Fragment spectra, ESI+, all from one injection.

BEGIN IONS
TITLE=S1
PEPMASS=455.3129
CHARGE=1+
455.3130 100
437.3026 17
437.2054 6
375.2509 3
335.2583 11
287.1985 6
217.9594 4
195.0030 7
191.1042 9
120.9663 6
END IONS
Formula candidates: C27H44NaO4+ 0.25. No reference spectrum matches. tR 14.9 min.

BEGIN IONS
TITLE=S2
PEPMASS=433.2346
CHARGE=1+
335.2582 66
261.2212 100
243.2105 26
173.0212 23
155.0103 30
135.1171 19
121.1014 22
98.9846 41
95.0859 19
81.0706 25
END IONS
Likely formula C21H37O7P ([M+H]+, ion C21H38O7P+). Class: Glycerophospholipids. tR 14.7 min.
Fragment ions: m/z 335.2582 C21H35O3+ loss of H3PO4; m/z 261.2212 C18H29O+; m/z 243.2105 C18H27+; m/z 173.0212 C3H10O6P+; m/z 155.0103 C3H8O5P+; m/z 135.1171 C10H15+; m/z 121.1014 C9H13+; m/z 98.9846 H4O4P+; m/z 95.0859 C7H11+; m/z 81.0706 C6H9+

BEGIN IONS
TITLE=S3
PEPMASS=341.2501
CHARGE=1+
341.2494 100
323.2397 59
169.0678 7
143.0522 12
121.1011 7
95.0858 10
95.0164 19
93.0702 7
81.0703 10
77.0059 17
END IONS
Precursor loses H2O to 323.2397. Fragments with one fitting formula: 121.1011 C9H13+, 95.0858 C7H11+, 93.0702 C7H9+, 81.0703 C6H9+. No formula scored well. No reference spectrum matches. tR 14.8 min.

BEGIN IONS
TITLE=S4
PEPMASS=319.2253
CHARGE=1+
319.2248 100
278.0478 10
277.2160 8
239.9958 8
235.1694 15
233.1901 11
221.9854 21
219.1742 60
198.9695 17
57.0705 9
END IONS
Precursor loses C2H2O to 277.2160. Fragments with one fitting formula: 57.0705 C4H9+. No formula scored well. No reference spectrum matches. tR 14.9 min.

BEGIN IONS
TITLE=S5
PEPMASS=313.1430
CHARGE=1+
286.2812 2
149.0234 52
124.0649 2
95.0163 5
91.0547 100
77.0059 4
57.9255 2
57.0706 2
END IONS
[M+H]+ of C19H20O4; probably Benzyl butyl phthalate, CCCCOC(=O)c1ccccc1C(=O)OCc1ccccc1 or a near isomer. Class: Benzene and substituted derivatives. tR 14.7 min.
Fragment ions: m/z 149.0234 C8H5O3+; m/z 91.0547 C7H7+
Possible structures for C19H20O4 [M+H]+ (probability): Benzyl butyl phthalate, CCCCOC(=O)c1ccccc1C(=O)OCc1ccccc1 0.80; other 0.20

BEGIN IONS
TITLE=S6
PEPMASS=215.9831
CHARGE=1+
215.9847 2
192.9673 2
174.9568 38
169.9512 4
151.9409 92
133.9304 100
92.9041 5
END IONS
Reads as inorganic or metal-containing ion. tR 14.8 min.

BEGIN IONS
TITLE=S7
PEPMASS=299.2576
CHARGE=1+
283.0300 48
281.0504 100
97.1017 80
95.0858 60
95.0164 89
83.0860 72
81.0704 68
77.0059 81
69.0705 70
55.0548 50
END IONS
Ion formula C18H35O3+; adduct and structure open. tR 14.7 min.
Fragment ions: m/z 97.1017 C7H13+; m/z 95.0858 C7H11+; m/z 83.0860 C6H11+; m/z 81.0704 C6H9+; m/z 69.0705 C5H9+; m/z 55.0548 C4H7+
Possible structures (probability): FA 18:1+1O, CCCCCCCCC1OC1CCCCCCCC(=O)O as [M+H]+ 0.26; 9,10-Dihydroxystearic acid, CCCCCCCCC(O)C(O)CCCCCCCC(=O)O as [M+H-H2O]+ 0.08; other 0.66

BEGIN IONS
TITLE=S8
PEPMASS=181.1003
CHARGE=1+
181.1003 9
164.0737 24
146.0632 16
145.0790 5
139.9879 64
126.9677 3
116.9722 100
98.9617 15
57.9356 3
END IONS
Tentative composition C6H17N2O2S+. The call may need more than this one scan. Some main peaks are unassigned, so the spectrum may be mixed. tR 14.7 min.

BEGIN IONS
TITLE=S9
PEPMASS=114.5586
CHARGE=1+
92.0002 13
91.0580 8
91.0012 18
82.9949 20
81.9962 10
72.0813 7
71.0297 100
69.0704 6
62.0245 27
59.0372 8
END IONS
No formula scored well. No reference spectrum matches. tR 14.9 min.

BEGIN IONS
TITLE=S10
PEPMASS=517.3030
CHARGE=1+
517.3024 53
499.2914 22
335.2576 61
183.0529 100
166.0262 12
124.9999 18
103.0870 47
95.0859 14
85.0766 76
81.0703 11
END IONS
Tentative composition C25H46N2O7P+. tR 14.9 min.
Fragment ions: m/z 517.3024 C25H46N2O7P+ (precursor); m/z 183.0529 C4H12N2O4P+; m/z 166.0262 C4H9NO4P+; m/z 124.9999 C2H6O4P+; m/z 103.0870 C4H11N2O+; m/z 95.0859 C7H11+; m/z 85.0766 C4H9N2+; m/z 81.0703 C6H9+

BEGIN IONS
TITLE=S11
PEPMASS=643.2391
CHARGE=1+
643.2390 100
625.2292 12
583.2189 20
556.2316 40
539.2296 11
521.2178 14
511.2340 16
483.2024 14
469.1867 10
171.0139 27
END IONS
Tentative composition C34H35N4O9+. tR 14.9 min.
Fragment ions: m/z 643.2390 C34H35N4O9+ (precursor); m/z 625.2292 C34H33N4O8+ loss of H2O; m/z 583.2189 C32H31N4O7+ loss of C2H4O2; m/z 171.0139 C3H7O8+

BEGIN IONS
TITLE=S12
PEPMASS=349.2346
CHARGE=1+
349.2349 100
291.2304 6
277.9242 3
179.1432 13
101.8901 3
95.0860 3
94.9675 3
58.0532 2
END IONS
Tentative composition C19H34NaO4+. This ion alone may not settle the call. tR 14.6 min.
Fragment ions: m/z 349.2349 C19H34NaO4+ (precursor); m/z 291.2304 C17H32NaO2+ loss of C2H2O2; m/z 179.1432 C12H19O+; m/z 95.0860 C7H11+

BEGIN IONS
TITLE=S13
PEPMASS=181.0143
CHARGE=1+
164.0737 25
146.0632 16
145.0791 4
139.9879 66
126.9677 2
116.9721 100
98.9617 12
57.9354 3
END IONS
Reads as inorganic or metal-containing ion. tR 14.6 min.

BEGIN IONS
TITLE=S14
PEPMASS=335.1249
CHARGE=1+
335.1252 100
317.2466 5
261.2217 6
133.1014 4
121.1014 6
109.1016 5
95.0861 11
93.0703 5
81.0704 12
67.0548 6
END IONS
[M+Na]+ of C19H20O4; probably Benzyl butyl phthalate, CCCCOC(=O)c1ccccc1C(=O)OCc1ccccc1 or a near isomer. This ion alone may not settle the call. tR 14.7 min.
Fragment ions: m/z 335.1252 C19H20NaO4+ (precursor); m/z 133.1014 C10H13+; m/z 121.1014 C9H13+; m/z 109.1016 C8H13+; m/z 95.0861 C7H11+; m/z 93.0703 C7H9+; m/z 81.0704 C6H9+; m/z 67.0548 C5H7+

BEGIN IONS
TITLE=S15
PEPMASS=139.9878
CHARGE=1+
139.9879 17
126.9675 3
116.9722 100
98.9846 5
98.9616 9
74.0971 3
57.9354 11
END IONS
Reads as inorganic or metal-containing ion. tR 14.8 min.

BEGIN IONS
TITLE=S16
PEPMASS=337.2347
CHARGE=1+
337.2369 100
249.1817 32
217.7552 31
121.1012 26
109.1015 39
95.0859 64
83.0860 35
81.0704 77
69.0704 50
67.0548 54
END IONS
Tentative composition C18H34NaO4+. tR 14.9 min.
Fragment ions: m/z 337.2369 C18H34NaO4+ (precursor); m/z 121.1012 C9H13+; m/z 109.1015 C8H13+; m/z 95.0859 C7H11+; m/z 83.0860 C6H11+; m/z 81.0704 C6H9+; m/z 69.0704 C5H9+; m/z 67.0548 C5H7+

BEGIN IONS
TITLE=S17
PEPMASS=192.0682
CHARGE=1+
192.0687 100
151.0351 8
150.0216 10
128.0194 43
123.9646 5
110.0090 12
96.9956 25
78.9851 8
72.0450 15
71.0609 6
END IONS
Precursor loses C3H6 to 150.0216. Fragments with one fitting formula: 72.0450 C3H6NO+. No formula scored well. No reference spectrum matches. tR 15.0 min.

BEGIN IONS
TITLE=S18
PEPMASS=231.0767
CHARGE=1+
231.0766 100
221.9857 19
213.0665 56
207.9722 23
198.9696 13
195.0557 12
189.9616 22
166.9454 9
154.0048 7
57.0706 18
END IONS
Precursor loses H2O to 213.0665, 2 H2O to 195.0557. No formula scored well. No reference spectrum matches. tR 14.9 min.

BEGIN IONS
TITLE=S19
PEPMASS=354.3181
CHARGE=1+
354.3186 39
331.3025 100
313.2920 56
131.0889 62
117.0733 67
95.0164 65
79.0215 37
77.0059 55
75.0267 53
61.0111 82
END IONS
No formula scored well. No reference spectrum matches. tR 15.0 min.

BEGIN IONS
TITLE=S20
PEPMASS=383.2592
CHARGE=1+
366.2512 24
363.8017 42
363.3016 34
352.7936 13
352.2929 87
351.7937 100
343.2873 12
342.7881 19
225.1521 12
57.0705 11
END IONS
Fragments with one fitting formula: 57.0705 C4H9+. No formula scored well. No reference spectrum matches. tR 14.7 min.

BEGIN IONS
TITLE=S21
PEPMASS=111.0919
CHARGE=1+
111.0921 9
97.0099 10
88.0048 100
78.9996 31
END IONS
Tentative composition C6H11N2+. The call may need more than this one scan. Some main peaks are unassigned, so the spectrum may be mixed. tR 15.0 min.

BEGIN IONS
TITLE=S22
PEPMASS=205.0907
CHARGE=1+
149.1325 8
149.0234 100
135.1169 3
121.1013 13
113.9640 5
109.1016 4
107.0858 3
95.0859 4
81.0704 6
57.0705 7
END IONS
Fragments with one fitting formula: 81.0704 C6H9+, 57.0705 C4H9+. No formula scored well. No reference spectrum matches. tR 14.9 min.

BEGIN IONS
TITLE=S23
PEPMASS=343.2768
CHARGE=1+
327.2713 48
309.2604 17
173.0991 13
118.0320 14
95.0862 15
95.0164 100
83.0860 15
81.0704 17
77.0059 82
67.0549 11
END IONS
Fragments with one fitting formula: 95.0862 C7H11+, 83.0860 C6H11+, 81.0704 C6H9+, 67.0549 C5H7+. No formula scored well. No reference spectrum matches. tR 14.6 min.

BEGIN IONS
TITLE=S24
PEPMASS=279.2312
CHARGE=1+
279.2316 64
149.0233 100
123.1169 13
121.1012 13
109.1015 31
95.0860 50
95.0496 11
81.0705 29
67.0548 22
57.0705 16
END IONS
Ion formula C18H31O2+; adduct and structure open. tR 15.0 min.
Fragment ions: m/z 279.2316 C18H31O2+ (precursor); m/z 123.1169 C9H15+; m/z 121.1012 C9H13+; m/z 109.1015 C8H13+; m/z 95.0860 C7H11+; m/z 95.0496 C6H7O+; m/z 81.0705 C6H9+; m/z 67.0548 C5H7+; m/z 57.0705 C4H9+

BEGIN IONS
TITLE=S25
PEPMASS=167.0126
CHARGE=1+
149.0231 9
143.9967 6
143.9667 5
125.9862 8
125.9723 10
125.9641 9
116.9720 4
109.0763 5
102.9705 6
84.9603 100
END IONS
Reads as inorganic or metal-containing ion. tR 14.9 min.

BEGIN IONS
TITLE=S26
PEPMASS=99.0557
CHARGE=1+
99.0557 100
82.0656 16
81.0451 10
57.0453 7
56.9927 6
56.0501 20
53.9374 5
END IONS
Likely formula C4H6N2O ([M+H]+, ion C4H7N2O+). tR 15.0 min.
Fragment ions: m/z 99.0557 C4H7N2O+ (precursor); m/z 81.0451 C4H5N2+ loss of H2O; m/z 57.0453 C2H5N2+ loss of C2H2O; m/z 56.0501 C3H6N+ loss of HNCO

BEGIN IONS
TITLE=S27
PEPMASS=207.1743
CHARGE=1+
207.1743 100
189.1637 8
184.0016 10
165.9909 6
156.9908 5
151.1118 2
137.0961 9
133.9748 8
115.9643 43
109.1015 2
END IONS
Likely formula C14H22O ([M+H]+, ion C14H23O+). tR 14.7 min.

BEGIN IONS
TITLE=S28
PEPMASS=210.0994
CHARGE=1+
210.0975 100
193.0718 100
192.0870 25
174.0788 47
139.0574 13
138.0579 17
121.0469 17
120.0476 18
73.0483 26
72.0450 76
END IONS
Tentative composition C7H16NO6+. tR 15.0 min.
Fragment ions: m/z 210.0975 C7H16NO6+ (precursor); m/z 193.0718 C7H13O6+ loss of NH3; m/z 192.0870 C7H14NO5+ loss of H2O; m/z 72.0450 C3H6NO+

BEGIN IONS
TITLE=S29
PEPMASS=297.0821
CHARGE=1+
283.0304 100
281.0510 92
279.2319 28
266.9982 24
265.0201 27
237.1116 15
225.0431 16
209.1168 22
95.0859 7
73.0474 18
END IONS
Likely iron adduct ion: FeC10H25O4S+. tR 14.7 min.

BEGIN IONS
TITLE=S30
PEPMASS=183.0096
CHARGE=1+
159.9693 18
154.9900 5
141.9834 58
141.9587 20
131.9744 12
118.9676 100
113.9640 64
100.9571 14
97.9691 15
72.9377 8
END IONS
Reads as inorganic or metal-containing ion. tR 15.0 min.

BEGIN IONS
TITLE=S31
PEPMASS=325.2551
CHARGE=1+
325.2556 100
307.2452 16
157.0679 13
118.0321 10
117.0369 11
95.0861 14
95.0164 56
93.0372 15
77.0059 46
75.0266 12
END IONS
Precursor loses H2O to 307.2452. Fragments with one fitting formula: 95.0861 C7H11+. No formula scored well. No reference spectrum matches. tR 14.9 min.

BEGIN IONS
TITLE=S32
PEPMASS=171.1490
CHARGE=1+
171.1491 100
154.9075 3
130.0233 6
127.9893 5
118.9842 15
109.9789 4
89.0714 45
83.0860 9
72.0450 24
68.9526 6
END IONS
[M+H]+ of C9H18N2O; best candidate, uncertain: 3-Cyclohexyl-1,1-dimethylurea, CN(C)C(=O)NC1CCCCC1. tR 14.8 min.
Fragment ions: m/z 171.1491 C9H19N2O+ (precursor); m/z 89.0714 C3H9N2O+ loss of C6H10; m/z 83.0860 C6H11+ loss of C3H8N2O; m/z 72.0450 C3H6NO+ loss of C6H13N
Possible structures for C9H18N2O [M+H]+ (probability): 3-Cyclohexyl-1,1-dimethylurea, CN(C)C(=O)NC1CCCCC1 0.69; other 0.31

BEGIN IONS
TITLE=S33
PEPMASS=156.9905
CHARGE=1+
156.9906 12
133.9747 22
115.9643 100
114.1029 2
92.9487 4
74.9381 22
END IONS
Reads as inorganic or metal-containing ion. tR 14.8 min.

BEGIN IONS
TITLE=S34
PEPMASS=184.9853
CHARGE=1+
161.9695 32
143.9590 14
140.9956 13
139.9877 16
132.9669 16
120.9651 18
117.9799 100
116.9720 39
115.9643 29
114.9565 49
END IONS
Reads as inorganic or metal-containing ion. tR 15.0 min.

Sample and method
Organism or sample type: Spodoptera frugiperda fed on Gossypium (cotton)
Instrument: Q Exactive
Preparation in this study: C18 reversed-phase UPLC on a Thermo Q Exactive, positive polarity, data-dependent MS/MS.
Material: larval faeces
Method: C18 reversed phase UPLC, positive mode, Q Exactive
Project: Massive Cotton pos gutcontent faeces
Accession: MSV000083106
